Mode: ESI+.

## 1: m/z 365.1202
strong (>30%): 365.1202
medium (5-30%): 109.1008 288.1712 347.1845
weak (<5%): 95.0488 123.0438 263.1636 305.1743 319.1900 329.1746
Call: Ion formula probably C16H22NaO8+. A better scan would help confirm this. tR 462 s.

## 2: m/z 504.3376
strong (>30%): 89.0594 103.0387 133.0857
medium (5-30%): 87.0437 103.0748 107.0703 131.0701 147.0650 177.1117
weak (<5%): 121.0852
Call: Ion C22H50NO11+, likely [M+NH4]+ of C22H46O11; structure open. Likely class: Organooxygen compounds. Confidence 0.76. tR 356 s.
Annotated peaks: 177.1117 C8H17O4+; 147.0650 C6H11O4+; 133.0857 C6H13O3+; 131.0701 C6H11O3+; 107.0703 C4H11O3+; 103.0748 C5H11O2+; 103.0387 C4H7O3+; 89.0594 C4H9O2+; 87.0437 C4H7O2+
Possible structures for C22H46O11 [M+NH4]+ (probability): CCOCCOCCOCCOCCOCCOCCOCCOCCOCCOCCO 0.30; not listed 0.70

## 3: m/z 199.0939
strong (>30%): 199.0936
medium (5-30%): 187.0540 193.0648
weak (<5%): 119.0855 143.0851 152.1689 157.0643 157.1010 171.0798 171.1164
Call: Composition C8H16NaO4+; not identified further. Another ion of the same compound would help confirm this. tR 442 s.

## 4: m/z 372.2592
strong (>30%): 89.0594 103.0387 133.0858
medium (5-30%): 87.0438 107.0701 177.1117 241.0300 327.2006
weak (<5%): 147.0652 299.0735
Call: Ion C16H38NO8+, likely [M+NH4]+ of C16H34O8; structure open. Likely class: Organooxygen compounds. Confidence 0.83. tR 277 s.
Annotated peaks: 327.2006 C14H31O8+ loss of C2H7N; 177.1117 C8H17O4+; 147.0652 C6H11O4+; 133.0858 C6H13O3+; 107.0701 C4H11O3+; 103.0387 C4H7O3+; 89.0594 C4H9O2+; 87.0438 C4H7O2+
Possible structures for C16H34O8 [M+NH4]+ (probability): CCOCCOCCOCCOCCOCCOCCOCCO 0.30; CCC(O)COCCOCCOCCOCCOCCOCCO 0.05; not listed 0.65

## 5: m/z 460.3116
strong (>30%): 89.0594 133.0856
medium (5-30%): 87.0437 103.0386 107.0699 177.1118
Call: [M+NH4]+ of C20H42O10; best candidate, uncertain: PEG-10EO, CCOCCOCCOCCOCCOCCOCCOCCOCCOCCO. Confidence 0.53. tR 340 s.
Annotated peaks: 177.1118 C8H17O4+; 133.0856 C6H13O3+; 107.0699 C4H11O3+; 103.0386 C4H7O3+; 89.0594 C4H9O2+; 87.0437 C4H7O2+
Possible structures for C20H42O10 [M+NH4]+ (probability): PEG-10EO, CCOCCOCCOCCOCCOCCOCCOCCOCCOCCO 0.53; not listed 0.47

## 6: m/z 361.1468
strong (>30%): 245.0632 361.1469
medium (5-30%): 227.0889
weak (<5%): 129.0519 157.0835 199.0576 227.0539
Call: Ion C14H26NaO9+, likely [M+Na]+ of C14H26O9; structure open. Confidence 0.87. tR 301 s.
Annotated peaks: 361.1469 precursor; 245.0632 C8H14NaO7+; 227.0889 C9H16NaO5+; 199.0576 C7H12NaO5+; 157.0835 C6H14NaO3+; 129.0519 C4H10NaO3+

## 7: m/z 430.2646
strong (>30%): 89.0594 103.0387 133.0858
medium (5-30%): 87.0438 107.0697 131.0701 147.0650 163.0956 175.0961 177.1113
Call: [M+NH4]+ of C18H36O10; best candidate, uncertain: CCOC(=O)COCCOCCOCCOCCOCCOCCOCCO. Likely class: Carboxylic acids and derivatives. Confidence 0.70. tR 320 s.
Annotated peaks: 177.1113 C8H17O4+; 175.0961 C8H15O4+; 163.0956 C7H15O4+; 147.0650 C6H11O4+; 133.0858 C6H13O3+; 131.0701 C6H11O3+; 107.0697 C4H11O3+; 103.0387 C4H7O3+; 89.0594 C4H9O2+; 87.0438 C4H7O2+
Possible structures for C18H36O10 [M+NH4]+ (probability): CCOC(=O)COCCOCCOCCOCCOCCOCCOCCO 0.70; COC(=O)CCOCCOCCOCCOCCOCCOCCOCCO 0.05; not listed 0.25

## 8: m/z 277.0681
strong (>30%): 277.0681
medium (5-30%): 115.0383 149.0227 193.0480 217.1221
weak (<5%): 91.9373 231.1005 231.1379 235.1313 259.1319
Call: Composition C12H14NaO6+; not identified further. Another ion of the same compound would help confirm this. tR 414 s.

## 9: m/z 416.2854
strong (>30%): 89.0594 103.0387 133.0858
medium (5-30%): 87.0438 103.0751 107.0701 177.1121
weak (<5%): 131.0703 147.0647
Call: Ion C18H42NO9+, likely [M+NH4]+ of C18H38O9; structure open. Confidence 0.75. tR 311 s.
Annotated peaks: 177.1121 C8H17O4+; 147.0647 C6H11O4+; 133.0858 C6H13O3+; 131.0703 C6H11O3+; 107.0701 C4H11O3+; 103.0751 C5H11O2+; 103.0387 C4H7O3+; 89.0594 C4H9O2+; 87.0438 C4H7O2+

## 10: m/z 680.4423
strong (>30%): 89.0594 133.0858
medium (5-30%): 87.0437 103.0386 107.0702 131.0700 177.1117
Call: Ion C30H66NO15+, likely [M+NH4]+ of C30H62O15; structure open. Likely class: Organooxygen compounds. Confidence 0.86. tR 443 s.
Annotated peaks: 177.1117 C8H17O4+; 133.0858 C6H13O3+; 131.0700 C6H11O3+; 107.0702 C4H11O3+; 103.0386 C4H7O3+; 89.0594 C4H9O2+; 87.0437 C4H7O2+
Possible structures for C30H62O15 [M+NH4]+ (probability): CCOCCOCCOCCOCCOCCOCCOCCOCCOCCOCCOCCOCCOCCOCCO 0.43; OCCOCCOCCOCCOCCOCCOCCCCOCCOCCOCCOCCOCCOCCOCCO 0.17; not listed 0.40

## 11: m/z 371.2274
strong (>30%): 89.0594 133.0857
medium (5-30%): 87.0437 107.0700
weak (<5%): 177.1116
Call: Likely Octaethylene glycol, OCCOCCOCCOCCOCCOCCOCCOCCO (C16H34O9, [M+H]+). Likely class: Organooxygen compounds. Confidence 0.78. tR 312 s.
Annotated peaks: 133.0857 C6H13O3+ (piece *CCOCCOCCO); 107.0700 C4H11O3+ (piece *OCCOCCO); 89.0594 C4H9O2+ (piece *CCOCCO); 87.0437 C4H7O2+
Possible structures for C16H34O9 [M+H]+ (probability): Octaethylene glycol, OCCOCCOCCOCCOCCOCCOCCOCCO 0.78; not listed 0.22

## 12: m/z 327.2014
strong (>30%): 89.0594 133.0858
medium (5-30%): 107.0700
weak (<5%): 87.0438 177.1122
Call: [M+H]+ of C14H30O8; best candidate, uncertain: heptaethylene glycol, OCCOCCOCCOCCOCCOCCOCCO. Confidence 0.58. tR 277 s.
Annotated peaks: 133.0858 C6H13O3+; 107.0700 C4H11O3+; 89.0594 C4H9O2+
Possible structures for C14H30O8 [M+H]+ (probability): heptaethylene glycol, OCCOCCOCCOCCOCCOCCOCCO 0.58; not listed 0.42

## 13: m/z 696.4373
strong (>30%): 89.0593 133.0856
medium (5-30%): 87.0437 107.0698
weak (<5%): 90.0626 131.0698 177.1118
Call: Likely HO-PEG15-OH, OCCOCCOCCOCCOCCOCCOCCOCCOCCOCCOCCOCCOCCOCCOCCO (C30H62O16, [M+NH4]+). Likely class: Organooxygen compounds. Confidence 0.89. tR 461 s.
Annotated peaks: 133.0856 C6H13O3+ (piece *CCOCCOCCO); 107.0698 C4H11O3+ (piece *OCCOCCO); 89.0593 C4H9O2+ (piece *CCOCCO); 87.0437 C4H7O2+
Possible structures for C30H62O16 [M+NH4]+ (probability): HO-PEG15-OH, OCCOCCOCCOCCOCCOCCOCCOCCOCCOCCOCCOCCOCCOCCOCCO 0.89; not listed 0.11

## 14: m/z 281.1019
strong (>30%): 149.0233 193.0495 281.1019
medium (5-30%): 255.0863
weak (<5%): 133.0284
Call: Ion formula probably C14H17O6+. Confidence 0.64. tR 464 s.
Annotated peaks: 281.1019 precursor; 255.0863 C12H15O6+ loss of C2H2; 193.0495 C10H9O4+ loss of C4H8O2; 149.0233 C8H5O3+; 133.0284 C8H5O2+
Possible structures for C14H16O6 [M+H]+ (probability): O=C1OCCOCCOCCOC(=O)c2cccc1c2 0.26; O=C1OCCOCCOCCOC(=O)c2ccccc21 (in silico) 0.03; not listed 0.71

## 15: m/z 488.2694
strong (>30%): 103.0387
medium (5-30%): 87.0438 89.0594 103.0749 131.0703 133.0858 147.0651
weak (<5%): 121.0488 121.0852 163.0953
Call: Ion C20H42NO12+, likely [M+NH4]+ of C20H38O12; structure open. Confidence 0.88. tR 359 s.
Annotated peaks: 147.0651 C6H11O4+; 133.0858 C6H13O3+; 131.0703 C6H11O3+; 121.0852 C5H13O3+; 103.0749 C5H11O2+; 103.0387 C4H7O3+; 89.0594 C4H9O2+; 87.0438 C4H7O2+
Possible structures for C20H38O12 [M+NH4]+ (probability): CCOC(=O)COCCOCCOCCOCCOCCOCCOCCOCC(=O)O (in silico) 0.15; COC(=O)CCOCCOCCOCCOCCOCCOCCOCCOCC(=O)O 0.13; COC(=O)COCCOCCOCCOCCOCCOCCOCCOCC(=O)OC 0.04; CC(=O)OCCOCCOCCOCCOCCOCCOCCOCCOCC(=O)O 0.03; not listed 0.65

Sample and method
Source given for the study: environmental samples
Acquired on: Q Exactive
Preparation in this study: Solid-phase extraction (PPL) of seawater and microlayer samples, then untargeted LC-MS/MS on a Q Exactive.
Extract: solid-phase extraction (PPL)
Setting: seaspray mesocosm
Material: filter
Dataset: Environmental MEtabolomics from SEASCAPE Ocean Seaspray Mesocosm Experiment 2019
